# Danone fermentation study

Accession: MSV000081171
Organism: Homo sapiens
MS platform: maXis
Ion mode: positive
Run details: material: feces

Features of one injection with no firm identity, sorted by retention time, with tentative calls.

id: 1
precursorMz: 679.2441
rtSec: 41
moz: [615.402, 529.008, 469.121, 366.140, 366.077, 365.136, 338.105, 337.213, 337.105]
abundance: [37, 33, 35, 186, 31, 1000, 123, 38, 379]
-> Tentative composition C35H35N8O5S+. A better scan would help confirm this.
Structure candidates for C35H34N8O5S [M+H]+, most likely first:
[C-]#[N+]C(=Cc1cc2c(s1)-c1ccc(N(C)CCOC(=O)NCc3ccc(COc4nc(N)nc5nc[nH]c45)cc3)cc1C2(C)C)C(=O)OC, p=19%
COC(=O)C(C#N)=Cc1cc2c(s1)-c1ccc(N(C)CCOC(=O)NCc3ccc(COc4nc(N)nc5nc[nH]c45)cc3)cc1C2(C)C, p=8%
something else, p=73%

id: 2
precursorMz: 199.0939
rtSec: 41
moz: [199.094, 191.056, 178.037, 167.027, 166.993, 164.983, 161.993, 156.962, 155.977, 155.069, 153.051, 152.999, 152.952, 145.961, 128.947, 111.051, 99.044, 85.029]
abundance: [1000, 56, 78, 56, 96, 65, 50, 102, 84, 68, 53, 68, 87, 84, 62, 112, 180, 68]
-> Tentative composition C8H16NaO4+. This ion alone may not settle the call.

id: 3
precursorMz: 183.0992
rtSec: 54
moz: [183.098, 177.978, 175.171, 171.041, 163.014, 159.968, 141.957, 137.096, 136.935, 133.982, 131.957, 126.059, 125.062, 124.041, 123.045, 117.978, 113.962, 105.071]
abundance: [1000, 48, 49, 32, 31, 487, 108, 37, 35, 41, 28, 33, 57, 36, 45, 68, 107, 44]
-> Likely inorganic or metal-containing ion. A better scan would help confirm this.

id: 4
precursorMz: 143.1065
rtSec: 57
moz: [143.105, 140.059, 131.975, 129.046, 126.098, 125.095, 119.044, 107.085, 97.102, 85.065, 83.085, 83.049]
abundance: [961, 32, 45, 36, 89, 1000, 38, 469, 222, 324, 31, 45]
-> Likely formula C8H14O2 ([M+H]+, ion C8H15O2+).
Annotated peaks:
143.105 C8H15O2+ precursor
125.095 C8H13O+
107.085 C8H11+
97.102 C7H13+
85.065 C5H9O+
83.049 C5H7O+

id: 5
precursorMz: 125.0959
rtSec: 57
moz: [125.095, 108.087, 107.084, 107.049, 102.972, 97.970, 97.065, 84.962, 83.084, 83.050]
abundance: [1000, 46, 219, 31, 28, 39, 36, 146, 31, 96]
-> Composition C8H13O+; not identified further. A better scan would help confirm this.

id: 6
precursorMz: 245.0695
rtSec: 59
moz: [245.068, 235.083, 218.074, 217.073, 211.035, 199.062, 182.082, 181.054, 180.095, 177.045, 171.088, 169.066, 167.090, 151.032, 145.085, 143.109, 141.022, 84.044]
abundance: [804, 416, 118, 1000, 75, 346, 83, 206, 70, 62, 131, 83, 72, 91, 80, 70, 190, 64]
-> Likely metal adduct ion. A better scan would help confirm this.

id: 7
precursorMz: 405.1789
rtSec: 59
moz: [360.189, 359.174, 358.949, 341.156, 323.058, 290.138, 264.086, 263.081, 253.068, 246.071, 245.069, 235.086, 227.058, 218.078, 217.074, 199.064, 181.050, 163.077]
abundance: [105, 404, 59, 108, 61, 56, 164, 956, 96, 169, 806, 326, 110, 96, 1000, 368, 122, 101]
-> Tentative composition C24H25N2O4+. A better scan would help confirm this.
Annotated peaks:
359.174 C23H23N2O2+
290.138 C16H20NO4+
263.081 C16H11N2O2+
245.069 C13H11NO4+•
235.086 C15H11N2O+
227.058 C13H9NO3+•
217.074 C12H11NO3+•
199.064 C12H9NO2+•

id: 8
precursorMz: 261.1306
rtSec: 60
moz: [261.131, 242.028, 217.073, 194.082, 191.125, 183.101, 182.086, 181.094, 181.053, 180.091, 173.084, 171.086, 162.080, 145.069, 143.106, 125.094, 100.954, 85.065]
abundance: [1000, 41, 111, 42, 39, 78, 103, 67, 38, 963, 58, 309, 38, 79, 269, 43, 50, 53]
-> Tentative composition C10H22NaO6+. This ion alone may not settle the call.

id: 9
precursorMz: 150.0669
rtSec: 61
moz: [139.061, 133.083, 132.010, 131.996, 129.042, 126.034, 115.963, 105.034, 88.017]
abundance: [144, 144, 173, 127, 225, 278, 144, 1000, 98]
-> Tentative composition C7H8N3O+. A better scan would help confirm this.

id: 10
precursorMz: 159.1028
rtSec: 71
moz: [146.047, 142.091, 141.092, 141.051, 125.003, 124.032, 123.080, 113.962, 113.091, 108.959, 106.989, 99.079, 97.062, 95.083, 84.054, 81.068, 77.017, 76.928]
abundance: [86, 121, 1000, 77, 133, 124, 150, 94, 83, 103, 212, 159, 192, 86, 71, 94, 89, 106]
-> Precursor loses H2O to 141.092. Fragments with one fitting formula: 141.092 C8H13O2+.

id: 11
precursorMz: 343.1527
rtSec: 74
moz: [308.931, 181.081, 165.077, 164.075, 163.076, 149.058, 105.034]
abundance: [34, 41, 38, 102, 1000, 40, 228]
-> [M+H]+ of C20H22O5; a weak lead is Di(propylene glycol) dibenzoate, CC(COCC(C)OC(=O)c1ccccc1)OC(=O)c1ccccc1 or something close to it. A better scan would help confirm this.
Annotated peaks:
163.076 C10H11O2+
Structure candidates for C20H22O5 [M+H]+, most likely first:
Di(propylene glycol) dibenzoate, CC(COCC(C)OC(=O)c1ccccc1)OC(=O)c1ccccc1, p=42%
2-(2-benzoyloxypropoxy)propyl benzoate, CC(COC(=O)c1ccccc1)OCC(C)OC(=O)c1ccccc1, p=5%
3-(3-benzoyloxypropoxy)propyl benzoate, O=C(OCCCOCCCOC(=O)c1ccccc1)c1ccccc1, p=4%
something else, p=49%

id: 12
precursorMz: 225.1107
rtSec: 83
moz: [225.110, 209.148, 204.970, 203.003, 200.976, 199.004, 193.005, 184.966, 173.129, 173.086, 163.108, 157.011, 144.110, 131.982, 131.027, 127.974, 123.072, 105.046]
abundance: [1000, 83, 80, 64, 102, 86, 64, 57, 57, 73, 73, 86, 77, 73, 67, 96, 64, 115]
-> Tentative composition C12H17O4+. A better scan would help confirm this.

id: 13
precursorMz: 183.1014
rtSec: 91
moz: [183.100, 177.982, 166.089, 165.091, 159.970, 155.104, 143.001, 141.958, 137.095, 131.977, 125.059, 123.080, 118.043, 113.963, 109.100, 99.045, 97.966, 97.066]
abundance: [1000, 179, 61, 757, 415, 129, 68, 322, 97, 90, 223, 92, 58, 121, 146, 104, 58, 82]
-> Likely formula C10H14O3 ([M+H]+, ion C10H15O3+).

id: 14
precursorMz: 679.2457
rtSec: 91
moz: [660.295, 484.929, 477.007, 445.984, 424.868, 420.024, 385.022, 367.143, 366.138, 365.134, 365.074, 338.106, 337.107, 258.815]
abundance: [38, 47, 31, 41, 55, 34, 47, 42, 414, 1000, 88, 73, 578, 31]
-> Likely formula C35H34N8O5S ([M+H]+, ion C35H35N8O5S+). A better scan would help confirm this.
Structure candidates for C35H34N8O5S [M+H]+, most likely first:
[C-]#[N+]C(=Cc1cc2c(s1)-c1ccc(N(C)CCOC(=O)NCc3ccc(COc4nc(N)nc5nc[nH]c45)cc3)cc1C2(C)C)C(=O)OC, p=22%
COC(=O)C(C#N)=Cc1cc2c(s1)-c1ccc(N(C)CCOC(=O)NCc3ccc(COc4nc(N)nc5nc[nH]c45)cc3)cc1C2(C)C, p=8%
something else, p=70%

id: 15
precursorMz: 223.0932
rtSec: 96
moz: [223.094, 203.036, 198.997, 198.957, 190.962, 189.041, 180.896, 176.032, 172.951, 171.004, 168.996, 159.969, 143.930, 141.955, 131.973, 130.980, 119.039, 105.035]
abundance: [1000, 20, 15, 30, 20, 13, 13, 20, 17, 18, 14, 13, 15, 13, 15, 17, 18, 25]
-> Tentative composition C10H16NaO4+. A better scan would help confirm this.

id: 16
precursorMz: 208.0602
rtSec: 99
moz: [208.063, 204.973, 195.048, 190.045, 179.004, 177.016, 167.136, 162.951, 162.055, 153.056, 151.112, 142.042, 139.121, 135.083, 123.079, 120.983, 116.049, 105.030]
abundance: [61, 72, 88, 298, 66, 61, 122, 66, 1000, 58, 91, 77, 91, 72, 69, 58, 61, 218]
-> Tentative composition C10H10NO4+.
Annotated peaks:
162.055 C9H8NO2+
116.049 C8H6N+

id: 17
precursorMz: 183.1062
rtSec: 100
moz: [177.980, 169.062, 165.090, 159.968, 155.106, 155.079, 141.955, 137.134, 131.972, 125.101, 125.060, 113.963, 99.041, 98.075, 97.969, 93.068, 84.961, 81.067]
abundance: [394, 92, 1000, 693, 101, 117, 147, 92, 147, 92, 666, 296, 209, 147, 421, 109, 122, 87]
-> Likely inorganic or metal-containing ion. A better scan would help confirm this.

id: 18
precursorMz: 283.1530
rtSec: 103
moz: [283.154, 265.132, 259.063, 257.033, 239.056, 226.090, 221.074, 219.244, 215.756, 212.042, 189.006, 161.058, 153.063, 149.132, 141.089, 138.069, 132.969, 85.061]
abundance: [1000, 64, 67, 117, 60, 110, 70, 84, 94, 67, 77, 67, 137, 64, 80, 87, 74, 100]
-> Tentative composition C15H23O5+. A better scan would help confirm this.

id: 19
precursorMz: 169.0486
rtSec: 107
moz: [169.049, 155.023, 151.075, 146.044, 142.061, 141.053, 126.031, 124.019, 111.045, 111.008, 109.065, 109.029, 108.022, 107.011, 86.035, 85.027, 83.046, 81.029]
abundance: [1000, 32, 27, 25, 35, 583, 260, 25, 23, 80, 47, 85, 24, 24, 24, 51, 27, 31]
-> Composition C8H9O4+; not identified further. A better scan would help confirm this.

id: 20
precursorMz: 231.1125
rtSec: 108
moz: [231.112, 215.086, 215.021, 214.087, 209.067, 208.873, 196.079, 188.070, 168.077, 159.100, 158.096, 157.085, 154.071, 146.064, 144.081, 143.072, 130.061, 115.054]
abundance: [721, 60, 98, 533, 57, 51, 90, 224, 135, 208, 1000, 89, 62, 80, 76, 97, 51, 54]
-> [M+H]+ of C13H14N2O2, probably Tetrahydroharman-3-carboxylic acid, CC1NC(C(=O)O)Cc2c1[nH]c1ccccc21. A better scan would help confirm this.
Annotated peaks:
231.112 C13H15N2O2+ precursor
214.087 C13H12NO2+
188.070 C11H10NO2+
158.096 C11H12N+
144.081 C10H10N+
115.054 C9H7+
Structure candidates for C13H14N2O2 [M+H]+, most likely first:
Tetrahydroharman-3-carboxylic acid, CC1NC(C(=O)O)Cc2c1[nH]c1ccccc21, p=80%
something else, p=20%

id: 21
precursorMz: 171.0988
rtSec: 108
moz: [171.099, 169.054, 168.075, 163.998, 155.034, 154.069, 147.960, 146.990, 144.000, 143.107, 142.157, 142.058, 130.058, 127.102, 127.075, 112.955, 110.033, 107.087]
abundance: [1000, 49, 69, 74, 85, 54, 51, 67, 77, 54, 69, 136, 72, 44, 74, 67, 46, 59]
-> Tentative composition C7H16NaO3+. A better scan would help confirm this.

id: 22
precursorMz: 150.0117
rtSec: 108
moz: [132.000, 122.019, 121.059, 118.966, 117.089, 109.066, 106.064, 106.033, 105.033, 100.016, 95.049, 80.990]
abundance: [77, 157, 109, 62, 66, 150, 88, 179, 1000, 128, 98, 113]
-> Formula candidates: C6H4N3S+ (score 0.22, explains 22%).

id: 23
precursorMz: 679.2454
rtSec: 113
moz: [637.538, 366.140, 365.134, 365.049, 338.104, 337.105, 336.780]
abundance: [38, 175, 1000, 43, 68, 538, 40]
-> Tentative composition C35H35N8O5S+. A better scan would help confirm this.
Structure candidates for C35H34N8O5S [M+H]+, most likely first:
[C-]#[N+]C(=Cc1cc2c(s1)-c1ccc(N(C)CCOC(=O)NCc3ccc(COc4nc(N)nc5nc[nH]c45)cc3)cc1C2(C)C)C(=O)OC, p=19%
COC(=O)C(C#N)=Cc1cc2c(s1)-c1ccc(N(C)CCOC(=O)NCc3ccc(COc4nc(N)nc5nc[nH]c45)cc3)cc1C2(C)C, p=10%
something else, p=71%

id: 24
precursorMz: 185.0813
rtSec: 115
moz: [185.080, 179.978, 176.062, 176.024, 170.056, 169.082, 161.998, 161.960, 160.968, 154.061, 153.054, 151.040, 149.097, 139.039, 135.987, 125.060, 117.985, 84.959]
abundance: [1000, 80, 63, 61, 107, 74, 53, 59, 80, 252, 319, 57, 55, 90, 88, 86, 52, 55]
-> [M+H]+ of C9H12O4; a weak lead is 3,4,5-Trimethoxyphenol, COc1cc(O)cc(OC)c1OC or something close to it.

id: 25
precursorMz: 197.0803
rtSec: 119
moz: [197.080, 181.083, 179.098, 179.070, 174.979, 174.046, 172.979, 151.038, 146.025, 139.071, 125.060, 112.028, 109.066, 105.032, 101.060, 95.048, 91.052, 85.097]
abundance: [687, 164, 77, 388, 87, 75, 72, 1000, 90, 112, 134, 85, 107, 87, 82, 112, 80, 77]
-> Likely formula C10H12O4 ([M+H]+, ion C10H13O4+). Likely class: Organooxygen compounds. A better scan would help confirm this.
Annotated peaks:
197.080 C10H13O4+ precursor
179.070 C10H11O3+
151.038 C8H7O3+
125.060 C7H9O2+
101.060 C5H9O2+
95.048 C6H7O+
Structure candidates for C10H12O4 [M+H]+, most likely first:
beta-Hydroxypropiovanillone, COc1cc(C(=O)CCO)ccc1O, p=11%
something else, p=89%
